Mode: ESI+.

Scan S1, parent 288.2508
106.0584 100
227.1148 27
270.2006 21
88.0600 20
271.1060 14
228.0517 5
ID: Tentative composition C16H34NO3+. Some main peaks are unassigned, so the spectrum may be mixed. Eluted at 8.3 min.

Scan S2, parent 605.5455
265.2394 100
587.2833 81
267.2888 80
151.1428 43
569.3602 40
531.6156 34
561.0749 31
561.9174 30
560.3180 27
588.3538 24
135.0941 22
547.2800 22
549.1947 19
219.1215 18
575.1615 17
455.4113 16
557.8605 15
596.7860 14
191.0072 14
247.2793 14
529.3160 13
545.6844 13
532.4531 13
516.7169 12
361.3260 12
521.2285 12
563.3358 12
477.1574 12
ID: Ion formula C39H73O4+; adduct and structure open. A better scan would help confirm this. Eluted at 8.4 min.

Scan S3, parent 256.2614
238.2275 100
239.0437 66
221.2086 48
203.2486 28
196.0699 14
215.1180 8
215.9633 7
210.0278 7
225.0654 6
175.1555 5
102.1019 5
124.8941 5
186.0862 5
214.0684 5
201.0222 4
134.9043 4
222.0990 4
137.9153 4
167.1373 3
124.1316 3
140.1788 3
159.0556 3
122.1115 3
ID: Tentative composition C16H34NO+. Some main peaks are unassigned, so the spectrum may be mixed. Eluted at 8.4 min.

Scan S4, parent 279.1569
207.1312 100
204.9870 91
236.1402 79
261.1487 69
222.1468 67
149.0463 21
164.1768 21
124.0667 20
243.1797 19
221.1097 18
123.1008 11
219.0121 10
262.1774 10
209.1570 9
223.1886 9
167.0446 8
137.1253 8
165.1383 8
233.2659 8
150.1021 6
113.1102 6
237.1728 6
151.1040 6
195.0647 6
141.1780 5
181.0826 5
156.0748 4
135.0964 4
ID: Tentative composition C16H23O4+. Some main peaks are unassigned, so the spectrum may be mixed. Eluted at 8.5 min.

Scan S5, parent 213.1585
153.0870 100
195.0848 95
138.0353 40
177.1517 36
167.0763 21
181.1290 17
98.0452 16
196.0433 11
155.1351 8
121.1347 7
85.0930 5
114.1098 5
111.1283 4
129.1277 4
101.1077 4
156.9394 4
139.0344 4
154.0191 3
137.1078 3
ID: Ion formula C11H21N2O2+; adduct and structure open. A better scan would help confirm this. Some main peaks are unassigned, so the spectrum may be mixed. Eluted at 8.7 min.

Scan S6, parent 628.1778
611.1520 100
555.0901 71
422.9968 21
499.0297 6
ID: Losses from the precursor: NH3 to 611.1520. Ranked ion formulas (unconfirmed): C22H34N3O18+ 0.86. Assuming C22H34N3O18+: peaks explained: 611.1520 C22H31N2O18+, 555.0901 C18H23N2O18+, 499.0297 C14H15N2O18+, 422.9968 C8H11N2O18+. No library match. Eluted at 8.8 min.

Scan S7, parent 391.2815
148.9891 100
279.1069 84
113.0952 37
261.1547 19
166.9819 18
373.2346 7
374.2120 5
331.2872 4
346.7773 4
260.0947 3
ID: Tentative composition C24H39O4+. A better scan would help confirm this. Some main peaks are unassigned, so the spectrum may be mixed. Eluted at 8.9 min.

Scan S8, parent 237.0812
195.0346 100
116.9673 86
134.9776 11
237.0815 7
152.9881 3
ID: Likely calcium adduct ion: CaC8H21O3S+. Estimated probability 0.93. Eluted at 8.9 min.

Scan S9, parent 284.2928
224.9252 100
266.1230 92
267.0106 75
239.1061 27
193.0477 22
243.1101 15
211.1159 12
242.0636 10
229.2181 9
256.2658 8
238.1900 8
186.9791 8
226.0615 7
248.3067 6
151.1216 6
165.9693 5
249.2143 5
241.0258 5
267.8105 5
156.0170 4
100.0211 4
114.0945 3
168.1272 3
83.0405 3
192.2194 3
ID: Tentative composition C18H38NO+. A better scan would help confirm this. Some main peaks are unassigned, so the spectrum may be mixed. Eluted at 9.0 min.

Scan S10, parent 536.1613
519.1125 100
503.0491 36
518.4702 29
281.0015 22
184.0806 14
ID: Likely siloxane background ion. A better scan would help confirm this. Estimated probability 0.93. Eluted at 9.0 min.

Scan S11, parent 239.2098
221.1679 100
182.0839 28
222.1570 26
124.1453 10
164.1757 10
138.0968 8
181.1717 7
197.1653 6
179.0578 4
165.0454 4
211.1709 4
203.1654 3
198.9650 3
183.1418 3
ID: Ion formula C14H27N2O+; adduct and structure open. A better scan would help confirm this. Some main peaks are unassigned, so the spectrum may be mixed. Eluted at 9.3 min.

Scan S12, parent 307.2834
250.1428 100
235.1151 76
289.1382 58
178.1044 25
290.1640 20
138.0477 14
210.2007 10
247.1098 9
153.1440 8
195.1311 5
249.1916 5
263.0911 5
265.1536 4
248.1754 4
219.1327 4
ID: Ion formula C18H35N4+; adduct and structure open. A better scan would help confirm this. Some main peaks are unassigned, so the spectrum may be mixed. Eluted at 9.4 min.

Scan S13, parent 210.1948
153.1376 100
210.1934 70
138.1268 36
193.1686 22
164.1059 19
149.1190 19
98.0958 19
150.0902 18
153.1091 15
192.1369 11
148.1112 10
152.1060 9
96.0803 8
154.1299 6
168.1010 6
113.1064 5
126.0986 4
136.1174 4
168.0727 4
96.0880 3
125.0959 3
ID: Losses from the precursor: NH3 to 193.1686. Ranked ion formulas (unconfirmed): C12H24N3+ 0.82. The first would be C12H23N3 as [M+H]+. Assuming C12H24N3+: peaks explained: 193.1686 C12H21N2+, 153.1376 C9H17N2+, 138.1268 C9H16N+, 113.1064 C6H13N2+, 98.0958 C6H12N+, 96.0803 C6H10N+. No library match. Eluted at 9.4 min.

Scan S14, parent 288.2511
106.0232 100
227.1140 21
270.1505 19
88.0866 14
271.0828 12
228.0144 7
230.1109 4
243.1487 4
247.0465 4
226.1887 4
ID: Tentative composition C16H34NO3+. Some main peaks are unassigned, so the spectrum may be mixed. Eluted at 9.5 min.

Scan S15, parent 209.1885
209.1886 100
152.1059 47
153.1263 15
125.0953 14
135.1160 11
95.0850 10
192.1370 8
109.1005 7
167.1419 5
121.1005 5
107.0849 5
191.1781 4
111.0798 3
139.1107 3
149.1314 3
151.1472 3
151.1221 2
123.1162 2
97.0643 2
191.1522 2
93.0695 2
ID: C14H25O+; most likely C14H24O as [M+H]+. No structure assigned. Estimated probability 0.86. Eluted at 9.5 min.
Annotated peaks: 95.0850 = C7H11+ | 107.0849 = C8H11+ | 109.1005 = C8H13+ | 111.0798 = C7H11O+ | 121.1005 = C9H13+ | 125.0953 = C8H13O+ | 135.1160 = C10H15+ | 139.1107 = C9H15O+ | 149.1314 = C11H17+ | 151.1472 = C11H19+ | 153.1263 = C10H17O+ | 167.1419 = C11H19O+ | 191.1781 = C14H23+ | 209.1886 = precursor

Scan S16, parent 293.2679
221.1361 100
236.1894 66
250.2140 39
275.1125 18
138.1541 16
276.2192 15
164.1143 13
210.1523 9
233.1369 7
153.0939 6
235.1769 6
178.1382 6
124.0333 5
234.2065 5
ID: Ion formula C17H33N4+; adduct and structure open. A better scan would help confirm this. Some main peaks are unassigned, so the spectrum may be mixed. Eluted at 9.6 min.

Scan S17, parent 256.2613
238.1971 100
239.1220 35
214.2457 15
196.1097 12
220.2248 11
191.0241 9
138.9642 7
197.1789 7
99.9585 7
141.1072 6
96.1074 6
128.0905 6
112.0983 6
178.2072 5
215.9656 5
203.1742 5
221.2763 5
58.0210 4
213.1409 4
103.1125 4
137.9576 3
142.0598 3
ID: Tentative composition C16H34NO+. Some main peaks are unassigned, so the spectrum may be mixed. Eluted at 9.7 min.

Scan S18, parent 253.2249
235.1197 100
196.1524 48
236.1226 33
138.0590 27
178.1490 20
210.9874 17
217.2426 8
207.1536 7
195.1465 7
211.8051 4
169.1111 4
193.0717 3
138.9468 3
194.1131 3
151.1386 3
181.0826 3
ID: Ion formula C15H29N2O+; adduct and structure open. A better scan would help confirm this. Some main peaks are unassigned, so the spectrum may be mixed. Eluted at 9.9 min.

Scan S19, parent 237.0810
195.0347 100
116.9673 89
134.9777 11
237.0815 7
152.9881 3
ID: Likely calcium adduct ion: CaC8H21O3S+. Estimated probability 0.93. Eluted at 9.9 min.

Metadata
Organism or sample type: Mus musculus
Sample metadata: method: LC-MS/MS lipidomics, HSS T3 column, Velos Orbitrap, positive mode; strain: C57BL/6J; material: lung
Title: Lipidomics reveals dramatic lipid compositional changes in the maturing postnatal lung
